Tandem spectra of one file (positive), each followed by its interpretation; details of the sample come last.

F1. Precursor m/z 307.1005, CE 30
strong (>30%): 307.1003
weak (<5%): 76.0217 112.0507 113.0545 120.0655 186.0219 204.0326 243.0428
Composition C10H20NaO9+; not identified further. This ion alone may not settle the call. RT = 8.1 min

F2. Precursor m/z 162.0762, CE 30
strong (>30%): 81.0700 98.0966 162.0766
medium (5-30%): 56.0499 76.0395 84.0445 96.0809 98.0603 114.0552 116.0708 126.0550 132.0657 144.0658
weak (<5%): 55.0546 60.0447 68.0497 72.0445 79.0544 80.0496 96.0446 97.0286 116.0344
Composition C6H12NO4+; not identified further. The spectrum may be mixed. RT = 8.2 min

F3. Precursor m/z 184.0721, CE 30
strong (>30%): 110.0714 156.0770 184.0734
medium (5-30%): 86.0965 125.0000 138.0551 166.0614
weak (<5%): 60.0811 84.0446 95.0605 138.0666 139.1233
Likely 2-formamido-3-(1H-imidazol-5-yl)propanoic acid, O=CNC(Cc1cnc[nH]1)C(=O)O (C7H9N3O3, [M+H]+). Likely class: Carboxylic acids and derivatives. Confidence 0.75. RT = 8.2 min.
Possible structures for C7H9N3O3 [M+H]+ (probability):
- 0.75 2-formamido-3-(1H-imidazol-5-yl)propanoic acid, O=CNC(Cc1cnc[nH]1)C(=O)O
- 0.25 something else
Peaks:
- 95.0605 C5H7N2+
- 110.0714 C5H8N3+ histidine immonium
- 138.0666 C6H8N3O+
- 156.0770 C6H10N3O2+
- 166.0614 C7H8N3O2+
- 184.0734 C7H10N3O3+ (precursor)

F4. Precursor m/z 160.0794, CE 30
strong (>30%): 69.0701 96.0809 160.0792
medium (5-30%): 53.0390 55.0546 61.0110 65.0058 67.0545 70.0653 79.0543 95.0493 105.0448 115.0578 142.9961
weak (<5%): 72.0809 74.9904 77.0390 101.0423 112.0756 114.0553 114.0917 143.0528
Tentatively 6-methylsulfinylhexanenitrile, C[S+]([O-])CCCCCC#N (C7H13NOS, [M+H]+). Confidence 0.51. RT = 8.2 min.
Possible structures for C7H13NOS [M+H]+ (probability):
- 0.51 6-methylsulfinylhexanenitrile, C[S+]([O-])CCCCCC#N
- 0.07 6-(methylthio)hexanenitrile oxide, CSCCCCCC#[N+][O-]
- 0.42 something else
Peaks:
- 53.0390 C4H5+
- 55.0546 C4H7+
- 61.0110 C2H5S+
- 65.0058 CH5OS+
- 67.0545 C5H7+
- 69.0701 C5H9+
- 70.0653 C4H8N+
- 79.0543 C6H7+
- 95.0493 C6H7O+
- 96.0809 C6H10N+
- 115.0578 C6H11S+
- 143.0528 C7H11OS+
- 160.0792 C7H14NOS+ (precursor)

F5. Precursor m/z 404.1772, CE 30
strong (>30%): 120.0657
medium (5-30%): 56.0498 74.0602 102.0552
Ion formula probably C14H30NO12+. Likely class: Carboxylic acids and derivatives. Confidence 0.67. RT = 8.2 min.
Peaks:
- 56.0498 C3H6N+
- 74.0602 C3H8NO+
- 102.0552 C4H8NO2+
- 120.0657 C4H10NO3+

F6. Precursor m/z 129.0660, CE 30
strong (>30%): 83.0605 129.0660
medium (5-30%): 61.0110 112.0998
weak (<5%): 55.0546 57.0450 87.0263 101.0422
C5H9N2O2+; most likely C5H8N2O2 as [M+H]+. No structure assigned. Likely class: Carboxylic acids and derivatives. Confidence 0.73. RT = 8.2 min.
Possible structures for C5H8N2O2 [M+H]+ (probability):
- 0.07 2-Amino-4-cyanobutanoic acid, N#CCCC(N)C(=O)O
- 0.07 5-amino-3,4-dihydro-2H-pyrrole-2-carboxylic acid, NC1=NC(C(=O)O)CC1
- 0.07 N=C1CNC(C(=O)O)C1 (in silico)
- 0.79 something else
Peaks:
- 83.0605 C4H7N2+
- 129.0660 C5H9N2O2+ (precursor)

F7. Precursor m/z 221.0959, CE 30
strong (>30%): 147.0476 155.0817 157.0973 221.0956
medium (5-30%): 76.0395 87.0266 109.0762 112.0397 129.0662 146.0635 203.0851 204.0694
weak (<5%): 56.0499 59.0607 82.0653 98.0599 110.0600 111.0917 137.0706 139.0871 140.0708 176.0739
Neutral losses: NH3 to 204.0694, H2O to 203.0851. Fragments with one fitting formula: 157.0973 C7H13N2O2+, 129.0662 C5H9N2O2+, 76.0395 C2H6NO2+. RT = 8.2 min

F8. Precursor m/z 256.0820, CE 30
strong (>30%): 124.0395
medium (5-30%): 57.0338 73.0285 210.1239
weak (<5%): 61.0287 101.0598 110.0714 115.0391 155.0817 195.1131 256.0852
Likely ribosylnicotinic acid, O=C([O-])c1ccc[n+](C2OC(CO)C(O)C2O)c1 (C11H13NO6, [M+H]+). Likely class: Organooxygen compounds. Confidence 0.75. RT = 8.2 min.
Possible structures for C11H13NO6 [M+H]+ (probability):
- 0.75 ribosylnicotinic acid, O=C([O-])c1ccc[n+](C2OC(CO)C(O)C2O)c1
- 0.10 O=C([O-])c1ccc[n+](C2OCC(O)C(O)C2O)c1
- 0.15 something else
Peaks:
- 57.0338 C3H5O+
- 73.0285 C3H5O2+
- 124.0395 C6H6NO2+ (*[n+]1cccc(C(=O)[O-])c1)

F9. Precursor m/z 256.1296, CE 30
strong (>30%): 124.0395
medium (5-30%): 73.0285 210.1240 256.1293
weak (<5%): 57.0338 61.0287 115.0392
Composition C11H18N3O4+; not identified further. Likely class: Carboxylic acids and derivatives. This scan alone may not settle the call. Confidence 0.94. The spectrum may be mixed. RT = 8.2 min.
Peaks:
- 57.0338 C3H5O+
- 73.0285 C3H5O2+
- 124.0395 C6H6NO2+
- 210.1240 C10H16N3O2+
- 256.1293 C11H18N3O4+ (precursor)

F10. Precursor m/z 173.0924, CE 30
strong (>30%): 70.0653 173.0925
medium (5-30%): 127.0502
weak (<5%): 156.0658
C7H13N2O3+; most likely C7H12N2O3 as [M+H]+. No structure assigned. Likely class: Carboxylic acids and derivatives. Confidence 0.75. RT = 8.2 min.
Possible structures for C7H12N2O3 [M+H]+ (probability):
- 0.10 Glycyl-L-proline, NCC(=O)N1CCCC1C(=O)O
- 0.04 H-pro-gly-oh, O=C(O)CNC(=O)C1CCCN1
- 0.86 something else
Peaks:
- 70.0653 C4H8N+
- 127.0502 C5H7N2O2+
- 173.0925 C7H13N2O3+ (precursor)

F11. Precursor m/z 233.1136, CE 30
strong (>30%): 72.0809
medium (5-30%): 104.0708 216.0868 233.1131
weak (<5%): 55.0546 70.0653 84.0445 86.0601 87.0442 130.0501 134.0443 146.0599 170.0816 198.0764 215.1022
[M+H]+ of C9H16N2O5; a weak lead is H-val-asp-oh, CC(C)C(N)C(=O)NC(CC(=O)O)C(=O)O or something close to it. Likely class: Carboxylic acids and derivatives. Confidence 0.70. RT = 8.2 min.
Possible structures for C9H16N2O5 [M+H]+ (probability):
- 0.70 H-val-asp-oh, CC(C)C(N)C(=O)NC(CC(=O)O)C(=O)O
- 0.30 something else
Peaks:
- 55.0546 C4H7+
- 72.0809 C4H10N+
- 104.0708 C4H10NO2+
- 170.0816 C8H12NO3+
- 216.0868 C9H14NO5+
- 233.1131 C9H17N2O5+ (precursor)

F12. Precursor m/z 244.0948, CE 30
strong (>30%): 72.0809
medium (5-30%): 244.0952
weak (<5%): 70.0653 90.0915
Tentatively CN(C)CCOP(=O)(O)OCC(O)CO (C7H18NO6P, [M+H]+). Likely class: Organic phosphoric acids and derivatives. Confidence 0.53. RT = 8.2 min.
Possible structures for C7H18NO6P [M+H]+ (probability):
- 0.53 CN(C)CCOP(=O)(O)OCC(O)CO
- 0.47 something else
Peaks:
- 72.0809 C4H10N+
- 90.0915 C4H12NO+
- 244.0952 C7H19NO6P+ (precursor)

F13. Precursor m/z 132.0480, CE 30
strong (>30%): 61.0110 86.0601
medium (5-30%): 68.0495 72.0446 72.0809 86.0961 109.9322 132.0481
C5H10NOS+; most likely C5H9NOS as [M+H]+. No structure assigned. Confidence 0.73. RT = 8.2 min.
Possible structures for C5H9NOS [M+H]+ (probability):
- 0.13 N-(2-sulfanylethyl)prop-2-enamide, C=CC(=O)NCCS
- 0.09 N-(methylsulfanylmethyl)prop-2-enamide, C=CC(=O)NCSC
- 0.78 something else
Peaks:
- 61.0110 C2H5S+
- 68.0495 C4H6N+
- 72.0446 C3H6NO+
- 72.0809 C4H10N+
- 86.0601 C4H8NO+
- 132.0481 C5H10NOS+ (precursor)

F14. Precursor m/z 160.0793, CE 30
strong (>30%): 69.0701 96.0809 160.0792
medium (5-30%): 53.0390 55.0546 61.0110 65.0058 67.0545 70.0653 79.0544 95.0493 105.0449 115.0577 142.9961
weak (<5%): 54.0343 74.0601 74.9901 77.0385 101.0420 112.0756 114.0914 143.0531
Tentatively 6-methylsulfinylhexanenitrile, C[S+]([O-])CCCCCC#N (C7H13NOS, [M+H]+). Confidence 0.51. RT = 8.2 min.
Possible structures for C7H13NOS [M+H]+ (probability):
- 0.51 6-methylsulfinylhexanenitrile, C[S+]([O-])CCCCCC#N
- 0.07 6-(methylthio)hexanenitrile oxide, CSCCCCCC#[N+][O-]
- 0.42 something else
Peaks:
- 53.0390 C4H5+
- 55.0546 C4H7+
- 61.0110 C2H5S+
- 65.0058 CH5OS+
- 67.0545 C5H7+
- 69.0701 C5H9+
- 70.0653 C4H8N+
- 79.0544 C6H7+
- 95.0493 C6H7O+
- 96.0809 C6H10N+
- 115.0577 C6H11S+
- 160.0792 C7H14NOS+ (precursor)

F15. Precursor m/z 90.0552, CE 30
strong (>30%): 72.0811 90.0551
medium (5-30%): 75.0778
Composition C3H8NO2+; not identified further. This scan alone may not settle the call. RT = 8.2 min

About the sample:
Species: Arabidopsis thaliana
Mass spectrometer: Thermo Q Exactive HF hybrid Orbitrap
Method: HILIC amide, positive mode
Material: plant tissue
Project: Arabidopsis Nit1 knockout metabolomics
